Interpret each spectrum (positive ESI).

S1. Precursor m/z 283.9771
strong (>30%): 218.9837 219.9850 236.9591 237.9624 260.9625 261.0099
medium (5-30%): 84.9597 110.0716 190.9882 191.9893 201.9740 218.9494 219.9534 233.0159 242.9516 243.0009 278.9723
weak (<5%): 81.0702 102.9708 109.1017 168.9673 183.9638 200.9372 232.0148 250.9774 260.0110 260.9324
Likely inorganic or metal-containing ion. Confidence 0.80. It comes off at 0.6 min.

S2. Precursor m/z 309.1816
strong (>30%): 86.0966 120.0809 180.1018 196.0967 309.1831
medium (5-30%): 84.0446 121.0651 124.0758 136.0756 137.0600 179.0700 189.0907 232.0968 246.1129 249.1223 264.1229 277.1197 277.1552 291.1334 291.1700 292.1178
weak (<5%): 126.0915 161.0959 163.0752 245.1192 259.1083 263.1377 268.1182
Neutral losses: H2O to 291.1700, CH4O to 277.1552, C2H7N to 264.1229. Candidate ion formulas, none certain: C16H25N2O4+ (score 0.84, explains 79%). Top candidate: [M+H]+ of C16H24N2O4. Assuming C16H25N2O4+: main product ions: 291.1700 C16H23N2O3+, 277.1552 C15H21N2O3+, 264.1229 C14H18NO4+, 246.1129 C14H16NO3+, 232.0968 C13H14NO3+, 196.0967 C10H14NO3+, 189.0907 C12H13O2+, 180.1018 C10H14NO2+, 179.0700 C10H11O3+, 163.0752 C10H11O2+, 161.0959 C11H13O+, 137.0600 C8H9O2+, 136.0756 C8H10NO+, 126.0915 C7H12NO+, 124.0758 C7H10NO+, 121.0651 C8H9O+, 120.0809 C8H10N+, 86.0966 C5H12N+, 84.0446 C4H6NO+. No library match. It comes off at 3.6 min.

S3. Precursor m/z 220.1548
strong (>30%): 220.1545 [C10H22NO4+ (precursor)]
medium (5-30%): 55.0545 [C4H7+ (C6H15NO4 lost)] 60.0810 [C3H10N+ (C7H12O4 lost)] 83.0492 [C5H7O+ (C5H15NO3 lost)] 85.0286 [C4H5O2+ (C6H17NO2 lost)] 88.0759 [C4H10NO+ (C6H12O3 lost)] 101.0601 [C5H9O2+ (C5H13NO2 lost)] 128.0708 158.0815 [C7H12NO3+ (C3H10O lost)] 170.0812 188.0919 188.1278 [C9H18NO3+ (CH4O lost)] 202.1069
weak (<5%): 60.0446 [C2H6NO+ (C8H16O3 lost)] 74.0602 [C3H8NO+ (C7H14O3 lost)] 84.0447 [C4H6NO+ (C6H16O3 lost)] 86.0601 [C4H8NO+ (C6H14O3 lost)] 97.0652 [C6H9O+ (C4H13NO3 lost)] 98.0603 [C5H8NO+ (C5H14O3 lost)] 99.0446 [C5H7O2+ (C5H15NO2 lost)] 100.0762 [C5H10NO+ (C5H12O3 lost)] 110.0605 [C6H8NO+ (C4H14O3 lost)] 111.0444 [C6H7O2+ (C4H15NO2 lost)] 113.0600 [C6H9O2+ (C4H13NO2 lost)] 118.0867 [C5H12NO2+ (C5H10O2 lost)] 142.0499 142.0863 [C7H12NO2+ (C3H10O2 lost)] 156.1019 [C8H14NO2+ (C2H8O2 lost)]
Best ion formula, uncertain: C10H22NO4+. Confidence 0.84. It comes off at 0.9 min.

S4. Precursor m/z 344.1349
strong (>30%): 89.0600 [C4H9O2+] 115.0758 [C6H11O2+] 130.0863 133.0860 [C6H13O3+] 245.1175 263.0916 [C14H15O5+ (CH7NO3 lost)] 263.1276 270.1706 281.1023 [C14H17O6+ (CH5NO2 lost)] 291.0865 [C15H15O6+ (2 H2O + NH3 lost)] 291.1228 309.0971 [C15H17O7+ (H2O + NH3 lost)] 309.1337 326.1225 [C15H20NO7+ (H2O lost)] 327.1078 [C15H19O8+ (NH3 lost)] 327.1441
medium (5-30%): 86.0966 178.0707 [C6H12NO5+ (C9H10O3 lost)] 203.1059 [C13H15O2+ (C2H7NO6 lost)] 217.0868 [C13H13O3+ (C2H9NO5 lost)] 235.0964 [C13H15O4+ (C2H7NO4 lost)] 249.0755 [C13H13O5+ (C2H9NO3 lost)] 249.1127 [C14H17O4+ (CH5NO4 lost)] 266.1032 [C13H16NO5+ (C2H6O3 lost)] 281.1379 294.0975 [C14H16NO6+ (CH6O2 lost)] 298.1292 [C14H20NO6+ (CH2O2 lost)] 312.1102
Best ion formula, uncertain: C15H22NO8+. Confidence 0.83. It comes off at 3.5 min.

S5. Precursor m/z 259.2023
strong (>30%): 86.0966 [C5H12N+ (C8H15NO3 lost)]
medium (5-30%): 146.1177 [C7H16NO2+ (C6H11NO lost)]
weak (<5%): 69.0699 [C5H9+ (C8H18N2O3 lost)] 167.0705 172.1120 175.0867 181.0860 209.0811 259.2029 [C13H27N2O3+ (precursor)]
Tentatively Leu-leu-ome, COC(=O)C(CC(C)C)NC(=O)C(N)CC(C)C or a related isomer (C13H26N2O3, [M+H]+). Likely class: Carboxylic acids and derivatives. Confidence 0.50. It comes off at 4.2 min.
Chance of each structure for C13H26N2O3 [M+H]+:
- Leu-leu-ome, COC(=O)C(CC(C)C)NC(=O)C(N)CC(C)C (0.50)
- other (0.50)

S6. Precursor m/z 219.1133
strong (>30%): 219.1135 [C12H15N2O2+ (precursor)]
medium (5-30%): 89.0599 113.0599 [C6H9O2+ (C6H6N2 lost)] 159.0921 [C10H11N2+ (C2H4O2 lost)]
weak (<5%): 87.0443 [C4H7O2+ (C8H8N2 lost)] 119.0860 [C9H11+ (C3H4N2O2 lost)] 131.0855 [C10H11+ (C2H4N2O2 lost)] 133.0859 145.0654 [C10H9O+ (C2H6N2O lost)] 145.1013 [C11H13+ (CH2N2O2 lost)] 149.0967 [C10H13O+ (C2H2N2O lost)] 159.0804 [C11H11O+ (CH4N2O lost)] 159.1164 160.0758 [C10H10NO+ (C2H5NO lost)] 173.0599 [C11H9O2+ (CH6N2 lost)] 173.0956 174.0918 [C11H12NO+ (CH3NO lost)] 177.0905 [C11H13O2+ (CH2N2 lost)] 177.1037 178.0860 [C10H12NO2+ (C2H3N lost)] 187.0868 [C11H11N2O+ (CH4O lost)] 191.0701 191.1063 201.0525 201.0900 201.1040 202.0855 [C12H12NO2+ (NH3 lost)] 205.0973 [C11H13N2O2+ (CH2 lost)]
C12H15N2O2+; most likely C12H14N2O2 as [M+H]+. No structure assigned. Confidence 0.85. It comes off at 3.7 min.
Chance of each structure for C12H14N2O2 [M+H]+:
- N-Acetylserotonin, CC(=O)NCCc1c[nH]c2ccc(O)cc12 (0.29)
- other (0.71)

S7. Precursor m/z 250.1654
strong (>30%): 250.1657 [C11H24NO5+ (precursor)]
medium (5-30%): 87.0442 [C4H7O2+ (C7H17NO3 lost)] 104.1073 [C5H14NO+ (C6H10O4 lost)] 176.0917 [C7H14NO4+ (C4H10O lost)] 218.1024
weak (<5%): 57.0337 [C3H5O+ (C8H19NO4 lost)] 58.0653 [C3H8N+ (C8H16O5 lost)] 60.0810 [C3H10N+ (C8H14O5 lost)] 75.0442 [C3H7O2+ (C8H17NO3 lost)] 80.9480 85.0286 [C4H5O2+ (C7H19NO3 lost)] 86.0602 [C4H8NO+ (C7H16O4 lost)] 88.0759 [C4H10NO+ (C7H14O4 lost)] 110.0603 [C6H8NO+ (C5H16O4 lost)] 117.0548 [C5H9O3+ (C6H15NO2 lost)] 130.0862 [C6H12NO2+ (C5H12O3 lost)] 137.0599 [C8H9O2+ (C3H15NO3 lost)] 140.0706 158.0813 158.1177 [C8H16NO2+ (C3H8O3 lost)] 159.0652 182.0814 183.0644 196.0969 200.0914 214.1070 232.0774 232.1181
Best ion formula, uncertain: C11H24NO5+. Confidence 0.55. It comes off at 0.7 min.
Chance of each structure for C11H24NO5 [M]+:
- CC1OC(OCC[N+](C)(C)C)C(O)C(O)C1O (in silico) (0.13)
- other (0.87)

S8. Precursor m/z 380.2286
strong (>30%): 188.1280 [C9H18NO3+ (C8H16O5 lost)]
medium (5-30%): 58.0655 [C3H8N+] 70.0654 [C4H8N+] 72.0810 [C4H10N+] 83.0495 [C5H7O+] 84.0449 [C4H6NO+] 86.0964 [C5H12N+] 88.0763 [C4H10NO+] 98.0604 [C5H8NO+] 99.0449 [C5H7O2+] 100.0760 [C5H10NO+] 102.0926 111.0447 [C6H7O2+] 112.0760 [C6H10NO+] 114.0917 [C6H12NO+] 115.0761 [C6H11O2+] 126.0555 [C6H8NO2+] 126.0911 [C7H12NO+] 132.1024 [C6H14NO2+] 138.0550 [C7H8NO2+] 152.0714 [C8H10NO2+] 156.1020 [C8H14NO2+] 251.0888 334.1383 362.1267 362.1657 363.1188 363.1583
Ion formula C17H34NO8+; adduct and structure open. This scan alone may not settle the call. Confidence 0.91. It comes off at 2.3 min.

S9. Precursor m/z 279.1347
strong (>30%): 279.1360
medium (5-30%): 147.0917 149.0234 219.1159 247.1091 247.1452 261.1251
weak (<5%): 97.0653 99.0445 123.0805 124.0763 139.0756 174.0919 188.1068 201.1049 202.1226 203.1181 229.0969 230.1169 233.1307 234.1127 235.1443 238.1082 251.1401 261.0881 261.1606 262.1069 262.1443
Neutral losses: NH3 to 262.1069, H2O to 261.1251, CH4O to 247.1091, C5H8O4 to 147.0917. Fragments with one fitting formula: 147.0917 C9H11N2+, 124.0763 C7H10NO+, 99.0445 C5H7O2+, 97.0653 C6H9O+. No formula scored well. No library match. It comes off at 2.9 min.

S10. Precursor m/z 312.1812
strong (>30%): 312.1805 [C16H26NO5+ (precursor)]
medium (5-30%): 139.0389 [C7H7O3+ (C9H19NO2 lost)] 294.1346 294.1703 [C16H24NO4+ (H2O lost)] 295.1290
weak (<5%): 74.0600 [C3H8NO+] 85.0286 [C4H5O2+] 98.0605 [C5H8NO+] 99.0444 [C5H7O2+] 111.0440 [C6H7O2+] 113.0600 [C6H9O2+ (C10H17NO3 lost)] 126.0550 [C6H8NO2+ (C10H18O3 lost)] 127.0393 [C6H7O3+ (C10H19NO2 lost)] 131.0701 [C6H11O3+ (C10H15NO2 lost)] 141.0547 [C7H9O3+ (C9H17NO2 lost)] 142.0861 [C7H12NO2+ (C9H14O3 lost)] 153.0544 [C8H9O3+ (C8H17NO2 lost)] 161.0962 [C11H13O+ (C5H13NO4 lost)] 169.0495 [C8H9O4+ (C8H17NO lost)] 213.0754 [C10H13O5+ (C6H13N lost)] 227.0911 [C11H15O5+ (C5H11N lost)] 245.1020 252.1602 [C14H22NO3+ (C2H4O2 lost)] 253.1189 259.0798 263.1115 266.1407 294.0988
Best ion formula, uncertain: C16H26NO5+. Confidence 0.57. It comes off at 2.3 min.

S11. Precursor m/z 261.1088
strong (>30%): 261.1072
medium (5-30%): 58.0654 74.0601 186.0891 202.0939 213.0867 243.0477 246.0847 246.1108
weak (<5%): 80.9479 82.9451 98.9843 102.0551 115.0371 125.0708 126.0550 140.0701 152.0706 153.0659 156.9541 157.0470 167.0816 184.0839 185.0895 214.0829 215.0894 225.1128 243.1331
C10H17N2O6+; most likely C10H16N2O6 as [M+H]+. No structure assigned. It comes off at 0.7 min.

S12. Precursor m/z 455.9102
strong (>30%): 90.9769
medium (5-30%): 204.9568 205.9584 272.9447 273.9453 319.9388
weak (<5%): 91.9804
Likely inorganic or metal-containing ion. Confidence 0.80. It comes off at 0.7 min.

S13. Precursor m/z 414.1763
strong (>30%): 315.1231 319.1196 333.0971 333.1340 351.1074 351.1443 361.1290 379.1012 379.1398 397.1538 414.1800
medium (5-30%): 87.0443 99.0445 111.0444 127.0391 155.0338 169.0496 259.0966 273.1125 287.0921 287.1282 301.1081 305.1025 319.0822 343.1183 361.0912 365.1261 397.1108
Neutral losses: H2O + NH3 to 379.1398. Fragments with one fitting formula: 127.0391 C6H7O3+, 111.0444 C6H7O2+, 99.0445 C5H7O2+, 87.0443 C4H7O2+. No formula scored well. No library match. It comes off at 3.5 min.

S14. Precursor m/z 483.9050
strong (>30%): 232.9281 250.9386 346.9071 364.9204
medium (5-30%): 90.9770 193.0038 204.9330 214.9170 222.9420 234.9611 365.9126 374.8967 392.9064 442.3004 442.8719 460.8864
Likely inorganic or metal-containing ion. Confidence 0.80. It comes off at 0.6 min.

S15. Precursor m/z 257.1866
strong (>30%): 100.1124 [C6H14N+ (C7H11NO3 lost)]
medium (5-30%): 130.0863 [C6H12NO2+ (C7H13NO lost)] 257.1881 [C13H25N2O3+ (precursor)]
weak (<5%): 70.0651 179.0701 240.1215
C13H25N2O3+; most likely C13H24N2O3 as [M+H]+. No structure assigned. Likely class: Carboxylic acids and derivatives. Confidence 0.72. It comes off at 3.2 min.
Chance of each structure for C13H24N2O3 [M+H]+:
- CCC(C)C(NC)C(=O)N1CCCC1C(=O)OC (in silico) (0.12)
- other (0.88)

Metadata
Listed for the study as a whole: environmental samples, Synechococcus
Mass spectrometer: Q Exactive
Run details: material: marine DOM extract only; method: positive mode, Q Exactive, MS2 DDA
Study: DOM LCMS Interlab Ring Trial - Lab 2
